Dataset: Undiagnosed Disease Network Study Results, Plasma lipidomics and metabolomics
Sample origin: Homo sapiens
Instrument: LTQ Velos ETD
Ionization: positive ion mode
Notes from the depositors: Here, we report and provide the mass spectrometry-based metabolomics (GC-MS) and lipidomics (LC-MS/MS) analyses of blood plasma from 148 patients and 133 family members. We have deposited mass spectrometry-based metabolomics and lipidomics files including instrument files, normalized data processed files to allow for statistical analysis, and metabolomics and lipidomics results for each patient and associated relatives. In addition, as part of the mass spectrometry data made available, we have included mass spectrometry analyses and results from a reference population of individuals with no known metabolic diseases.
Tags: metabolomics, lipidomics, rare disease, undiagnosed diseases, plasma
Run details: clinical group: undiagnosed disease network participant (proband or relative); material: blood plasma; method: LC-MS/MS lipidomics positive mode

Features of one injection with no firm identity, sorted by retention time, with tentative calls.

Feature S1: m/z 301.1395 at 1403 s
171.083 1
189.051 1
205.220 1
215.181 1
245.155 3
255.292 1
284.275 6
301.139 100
Composition C16H22NaO4+; not identified further. Another ion of the same compound would help confirm this.

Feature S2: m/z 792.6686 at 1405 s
252.268 12 C17H34N+
264.268 100 C18H34N+
265.272 2
282.279 12 C18H36NO+
612.607 2
614.623 4 C42H80NO+
630.618 2
Probably HexCer 42:2;O2, C48H91NO8, as [M+H-H2O]+. (p = 0.82)

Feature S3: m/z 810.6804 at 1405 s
184.059 4
626.679 4
627.742 3
629.661 2
630.679 26
648.688 8
669.638 6 C42H85O5+
750.660 92 C46H88NO6+ loss of C2H4O2
751.632 69 C45H85NO7+•
792.738 100
Tentative composition C48H92NO8+. A better scan would help confirm this. (p = 0.84)

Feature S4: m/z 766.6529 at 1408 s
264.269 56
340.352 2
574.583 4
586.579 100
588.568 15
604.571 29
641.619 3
Composition C46H88NO7+; not identified further. A better scan would help confirm this.

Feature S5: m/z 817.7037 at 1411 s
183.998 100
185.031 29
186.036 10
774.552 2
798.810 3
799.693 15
Tentative composition C47H96N2O6P+. The selected precursor is its M+2 isotope peak.

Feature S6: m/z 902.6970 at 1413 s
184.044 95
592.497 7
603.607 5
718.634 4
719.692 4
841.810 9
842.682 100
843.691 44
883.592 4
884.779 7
Tentative composition C54H97NO7P+. A better scan would help confirm this.

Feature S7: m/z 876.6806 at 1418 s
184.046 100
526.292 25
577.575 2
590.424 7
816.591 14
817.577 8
Tentative composition C52H95NO7P+. A better scan would help confirm this.

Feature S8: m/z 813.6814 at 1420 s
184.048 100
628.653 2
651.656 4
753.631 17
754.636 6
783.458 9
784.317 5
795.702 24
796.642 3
Tentative composition C47H94N2O6P+.
